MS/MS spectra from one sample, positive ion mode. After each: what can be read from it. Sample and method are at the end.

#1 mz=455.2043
Major, > 20 %: 455.2060 [C22H32KN4O4+ (precursor)]
Moderate, 5–20 %: 69.0698 [C5H9+] 81.0697 [C6H9+] 83.0853 [C6H11+] 91.0539 [C7H7+] 93.0697 [C7H9+] 95.0853 [C7H11+] 97.0646 [C6H9O+] 105.0697 [C8H9+] 107.0488 [C7H7O+] 107.0853 [C8H11+] 109.1009 [C8H13+] 111.0801 [C7H11O+] 119.0852 [C9H11+] 121.1009 123.1165 [C9H15+] 133.1009 [C10H13+] 137.0959 [C9H13O+] 161.0957 [C11H13O+] 173.0956 [C12H13O+] 174.0669 [C9H13KN+] 187.0750 [C12H11O2+] 189.0905 [C12H13O2+] 203.1060 [C13H15O2+] 281.1530 [C19H21O2+] 314.0477 410.1925 411.1868 419.2624 437.2664
Minor, ≤ 5 %: 71.0490 [C4H7O+] 135.0803 [C9H11O+] 159.0799 [C11H11O+] 225.1267 [C16H17O+] 269.1163 437.1941 [C22H30KN4O3+]
Assignment: C22H32KN4O4+; most likely C22H32N4O4 as [M+K]+. No structure assigned. Likely class: Carboxylic acids and derivatives. This ion alone may not settle the call. Confidence 0.84. Observed at 4.7 min.

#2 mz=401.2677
Major, > 20 %: 81.0697 [C6H9+] 84.0442 93.0697 [C7H9+] 95.0853 [C7H11+] 105.0696 [C8H9+] 107.0853 [C8H11+] 109.1010 [C8H13+] 119.0853 [C9H11+] 135.1165 [C10H15+] 145.1009 [C11H13+] 147.1165 [C11H15+] 159.1165 [C12H15+] 161.1322 [C12H17+] 173.1320 [C13H17+] 175.1479 [C13H19+] 177.0520 177.0878 178.0554 178.0854 196.0967 201.1634 [C15H21+] 202.1669 207.0984 211.1153 245.1510 246.1539 355.2623 [C24H35O2+] 372.2441 382.2339 383.2603 401.2660 [C25H37O4+ (precursor)]
Moderate, 5–20 %: 67.0542 [C5H7+] 91.0539 [C7H7+] 121.1008 123.1164 [C9H15+] 188.0547
Assignment: The ion is C25H37O4+. This scan alone may not settle the call. Confidence 0.98. Observed at 5.8 min.

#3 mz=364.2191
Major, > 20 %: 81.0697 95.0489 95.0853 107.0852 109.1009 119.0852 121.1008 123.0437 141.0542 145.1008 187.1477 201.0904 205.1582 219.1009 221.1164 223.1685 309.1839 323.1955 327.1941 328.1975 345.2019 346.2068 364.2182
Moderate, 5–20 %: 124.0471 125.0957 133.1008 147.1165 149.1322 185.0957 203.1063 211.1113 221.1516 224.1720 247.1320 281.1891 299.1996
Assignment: C21H31O5+; most likely C21H30O5 as [M+H]+. No structure assigned. The selected precursor is its M+1 isotope peak. Confidence 0.86. Observed at 4.8 min.

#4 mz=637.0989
Major, > 20 %: 213.0541 [C13H9O3+] 231.0647 [C13H11O4+] 242.0567 [C14H10O4+•] 243.0642 [C14H11O4+] 246.0519 [C13H10O5+•] 257.0439 [C14H9O5+] 257.0802 [C15H13O4+] 259.0610 269.0440 [C15H9O5+] 270.0508 [C15H10O5+•] 273.0212 [C14H9O4S+] 273.0752 [C15H13O5+] 275.0340 287.0561 289.0742 291.0313 [C14H11O5S+] 301.0157 [C15H9O5S+] 317.0663 319.0260 [C15H11O6S+] 331.0260 [C16H11O6S+] 357.0596 [C18H13O8+] 358.0132 [C17H10O7S+•] 401.0314 [C19H13O8S+] 533.0890 [C28H21O9S+] 559.0656 619.0882 [C31H23O12S+] 620.0911
Moderate, 5–20 %: 217.0491 [C12H9O4+] 245.0256 [C13H9O3S+] 247.0394 262.0288 [C13H10O4S+•] 288.0612 301.0677 [C20H13OS+] 305.0654 [C15H13O7+] 330.0187 [C16H10O6S+•] 543.0733 [C29H19O9S+]
Assignment: Best ion formula, uncertain: C31H25O13S+. Confidence 0.77. Observed at 4.7 min.

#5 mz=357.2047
Major, > 20 %: 81.0697 [C6H9+] 83.0489 [C5H7O+] 95.0489 [C6H7O+] 95.0853 [C7H11+] 123.0437 [C7H7O2+] 143.0852 [C11H11+] 155.0700 [C8H11O3+] 157.1007 [C12H13+] 165.0879 175.1113 [C12H15O+] 177.0518 177.0878 183.1163 [C14H15+] 185.0961 [C13H13O+] 185.1320 [C14H17+] 195.0987 203.1049 235.1307 261.1637 [C20H21+] 279.1734 [C20H23O+] 289.1581 [C21H21O+] 307.1686 [C21H23O2+] 311.1998 [C21H27O2+] 339.1940 [C22H27O3+] 357.2057 [C22H29O4+ (precursor)]
Moderate, 5–20 %: 62.0601 93.0697 [C7H9+] 107.0853 [C8H11+] 119.0852 [C9H11+] 145.1008 [C11H13+] 159.0800 [C11H11O+] 163.0724 169.1007 [C13H13+] 195.1168 [C15H15+] 201.1272 [C14H17O+] 237.1272 [C17H17O+]
Assignment: The ion is C22H29O4+. Confidence 1.00. Observed at 5.0 min.

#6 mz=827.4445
Major, > 20 %: 161.1320 [C12H17+] 162.0544 [C9H8NO2+] 164.0701 [C9H10NO2+] 190.0858 [C11H12NO2+] 208.0962 [C11H14NO3+] 282.1843 [C19H24NO+] 324.1946 [C21H26NO2+] 352.1894 [C22H26NO3+] 396.2156 [C24H30NO4+] 414.2265 [C24H32NO5+]
Moderate, 5–20 %: 105.0696 [C8H9+] 121.0644 [C8H9O+] 136.0753 [C8H10NO+] 148.0751 [C9H10NO+] 191.0698 [C11H11O3+] 283.1880 296.1999 [C20H26NO+] 325.1978 378.2050 [C24H28NO3+] 392.0649 448.1274
Minor, ≤ 5 %: 147.0798 191.0889 209.0996 297.2040 308.2003 310.2149 350.2103 353.1930 368.2200 393.0681 397.2192 413.1881 415.2317 436.2082 449.1316
Assignment: Best ion formula, uncertain: C48H63N2O10+. Confidence 0.77. Observed at 5.3 min.

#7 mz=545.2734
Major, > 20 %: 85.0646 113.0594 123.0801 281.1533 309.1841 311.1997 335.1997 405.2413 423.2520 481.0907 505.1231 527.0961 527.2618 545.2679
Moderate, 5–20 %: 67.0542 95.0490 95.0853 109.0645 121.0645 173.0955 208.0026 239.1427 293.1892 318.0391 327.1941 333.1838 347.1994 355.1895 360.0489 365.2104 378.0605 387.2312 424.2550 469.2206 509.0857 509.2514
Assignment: Precursor loses H2O to 527.2618, 2 H2O to 509.2514. By mass alone: 123.0801 C8H11O+, 121.0645 C8H9O+, 113.0594 C6H9O2+, 109.0645 C7H9O+, 95.0853 C7H11+, 95.0490 C6H7O+, 85.0646 C5H9O+, 67.0542 C5H7+. Observed at 4.7 min.

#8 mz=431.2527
Major, > 20 %: 81.0697 [C6H9+] 95.0853 [C7H11+] 105.0696 [C8H9+] 121.0645 [C8H9O+] 161.1321 [C12H17+] 164.0702 [C9H10NO2+] 179.1059 [C11H15O2+] 190.0859 [C11H12NO2+] 208.0964 [C11H14NO3+] 214.1069 [C10H16NO4+] 215.1789 [C16H23+] 253.1942 [C19H25+] 269.1891 [C19H25O+] 270.1926 271.2050 [C19H27O+] 282.1844 [C19H24NO+] 313.1789 [C20H25O3+] 324.1948 [C21H26NO2+] 352.1899 [C22H26NO3+] 376.0541 396.2167 [C24H30NO4+] 399.1755 412.2892 413.3031 414.2278 [C24H32NO5+]
Moderate, 5–20 %: 109.0646 [C7H9O+] 109.1010 [C8H13+] 119.0852 [C9H11+] 121.1009 159.1163 [C12H15+] 162.0545 [C9H8NO2+] 165.0906 [C10H13O2+] 173.1319 [C13H17+] 225.1634 [C17H21+] 251.1790 [C19H23+] 267.1743 [C19H23O+]
Assignment: C24H35N2O5+; most likely C24H31NO5 as [M+NH4]+. No structure assigned. Confidence 0.80. Observed at 5.3 min.

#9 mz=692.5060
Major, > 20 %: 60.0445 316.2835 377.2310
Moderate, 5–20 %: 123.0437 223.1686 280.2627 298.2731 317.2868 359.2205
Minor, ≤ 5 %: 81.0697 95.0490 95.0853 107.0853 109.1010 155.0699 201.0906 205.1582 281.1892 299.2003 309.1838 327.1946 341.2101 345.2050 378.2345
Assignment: Tentative formulas, best first: C40H70NO8+ 0.40; C38H71NNaO8+ 0.08. By mass alone: 123.0437 C7H7O2+, 60.0445 C2H6NO+. Observed at 5.7 min.

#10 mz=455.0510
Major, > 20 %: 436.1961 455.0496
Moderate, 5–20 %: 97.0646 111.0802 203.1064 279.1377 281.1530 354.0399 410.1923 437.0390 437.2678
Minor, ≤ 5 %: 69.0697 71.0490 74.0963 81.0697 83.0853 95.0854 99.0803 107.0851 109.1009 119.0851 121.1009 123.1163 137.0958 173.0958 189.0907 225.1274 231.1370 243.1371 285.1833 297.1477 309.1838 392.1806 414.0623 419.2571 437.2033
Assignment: Best ion formula, uncertain: C19H16N2NaO8S+. This ion alone may not settle the call. Observed at 4.5 min.

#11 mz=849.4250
Major, > 20 %: 392.0651 [C23H13NaO5+•] 436.2079 [C24H31NNaO5+] 448.1275 [C27H21NaO5+•]
Moderate, 5–20 %: 437.2111
Minor, ≤ 5 %: 336.0031 653.2991
Assignment: Best ion formula, uncertain: C48H62N2NaO10+. This ion alone may not settle the call. Confidence 0.74. Observed at 5.3 min.

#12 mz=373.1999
Major, > 20 %: 121.1009 123.0437 [C7H7O2+] 138.0546 182.0808 219.1373 [C14H19O2+] 373.1987 [C22H29O5+ (precursor)]
Moderate, 5–20 %: 81.0697 [C6H9+] 95.0489 [C6H7O+] 95.0853 [C7H11+] 107.0853 [C8H11+] 109.1009 [C8H13+] 111.0438 [C6H7O2+] 139.0582 140.0703 201.1268 [C14H17O+] 211.1112 [C15H15O+] 213.1266 [C15H17O+] 217.1218 [C14H17O2+] 231.1373 [C15H19O2+] 243.1372 [C16H19O2+] 295.1681 [C20H23O2+] 300.1949 305.1526 [C21H21O2+] 323.1635 [C21H23O3+] 341.1737 [C21H25O4+] 344.2209 345.2234 355.1887 [C22H27O4+]
Minor, ≤ 5 %: 67.0542 [C5H7+] 119.0852 [C9H11+] 133.1008 [C10H13+] 137.0594 [C8H9O2+] 145.1008 [C11H13+] 173.1320 [C13H17+] 225.1271 [C16H17O+] 255.1372 [C17H19O2+]
Assignment: The ion is C22H29O5+. Likely class: Prenol lipids. Confidence 1.00. Observed at 5.4 min.

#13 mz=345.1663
Major, > 20 %: 345.1664 [C18H26NaO5+ (precursor)]
Moderate, 5–20 %: 109.1010 [C8H13+] 145.1009 [C11H13+] 147.1165 [C11H15+] 177.0883 [C9H14NaO2+] 187.1478 [C14H19+] 201.1634 [C15H21+] 327.1950
Minor, ≤ 5 %: 67.0542 [C5H7+] 81.0697 [C6H9+] 87.0439 [C4H7O2+] 93.0697 [C7H9+] 95.0489 [C6H7O+] 95.0853 [C7H11+] 105.0697 [C8H9+] 107.0853 [C8H11+] 119.0853 [C9H11+] 121.1010 123.0437 [C7H7O2+] 131.0853 [C10H11+] 133.1010 [C10H13+] 141.0543 [C7H9O3+] 157.1008 [C12H13+] 159.1165 [C12H15+] 163.0725 [C8H12NaO2+] 188.1512 203.1050 207.0987 [C10H16NaO3+] 223.9995 229.1583 [C16H21O+] 275.0545 299.2007 309.0946 309.1838 327.1056 327.1559 [C18H24NaO4+]
Assignment: C18H26NaO5+; most likely C18H26O5 as [M+Na]+. No structure assigned. Confidence 0.89. Observed at 4.7 min.

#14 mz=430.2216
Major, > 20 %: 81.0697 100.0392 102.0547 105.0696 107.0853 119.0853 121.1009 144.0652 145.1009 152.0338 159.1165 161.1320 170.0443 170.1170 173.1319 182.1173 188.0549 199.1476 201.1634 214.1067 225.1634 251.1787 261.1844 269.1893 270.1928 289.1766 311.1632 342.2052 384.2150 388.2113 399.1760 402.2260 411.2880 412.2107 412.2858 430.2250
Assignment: Precursor loses H2O to 412.2107, CO to 402.2260, C2H2O to 388.2113. By mass alone: 173.1319 C13H17+, 170.1170 C9H16NO2+, 170.0443 C7H8NO4+, 161.1320 C12H17+, 159.1165 C12H15+, 145.1009 C11H13+, 144.0652 C6H10NO3+, 119.0853 C9H11+, 107.0853 C8H11+, 105.0696 C8H9+, 102.0547 C4H8NO2+, 100.0392 C4H6NO2+, 81.0697 C6H9+. Observed at 5.4 min.

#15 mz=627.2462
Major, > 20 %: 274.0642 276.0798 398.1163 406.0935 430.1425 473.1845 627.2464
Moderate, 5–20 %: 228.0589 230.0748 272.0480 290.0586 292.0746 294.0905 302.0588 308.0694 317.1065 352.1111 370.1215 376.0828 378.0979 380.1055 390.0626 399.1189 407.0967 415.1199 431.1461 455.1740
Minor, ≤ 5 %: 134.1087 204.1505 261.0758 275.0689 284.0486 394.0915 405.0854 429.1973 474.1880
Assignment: Tentative formulas, best first: C31H39N4O8S+ 0.08. Observed at 5.7 min.

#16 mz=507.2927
Major, > 20 %: 69.0698 [C5H9+] 71.0490 [C4H7O+] 81.0698 [C6H9+] 83.0853 [C6H11+] 93.0696 [C7H9+] 95.0854 [C7H11+] 97.0646 [C6H9O+] 107.0854 [C8H11+] 109.0647 [C7H9O+] 109.1010 [C8H13+] 111.0802 [C7H11O+] 119.0854 [C9H11+] 121.1009 123.1165 [C9H15+] 127.0750 [C7H11O2+] 133.1010 [C10H13+] 145.1009 [C11H13+] 161.0957 [C11H13O+] 165.1271 [C11H17O+] 189.0906 [C12H13O2+] 191.0698 [C11H11O3+] 191.1062 [C12H15O2+] 219.1357 247.1321 [C15H19O3+] 272.0668 [C15H12O5+•] 273.0749 [C15H13O5+] 320.0374 345.2050 [C21H29O4+] 380.0582 392.0656 409.2730 [C27H37O3+] 445.2937 [C27H41O5+] 448.1282 471.2711 489.1005 489.2813
Assignment: Best ion formula, uncertain: C28H43O8+. This ion alone may not settle the call. Confidence 0.63. Observed at 4.8 min.

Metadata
Organism: Alternaria
Acquired on: Q Exactive
Run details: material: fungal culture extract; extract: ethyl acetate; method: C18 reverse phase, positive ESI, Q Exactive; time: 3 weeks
Data set: Chemical and Genetic Fungal Diversity
Repository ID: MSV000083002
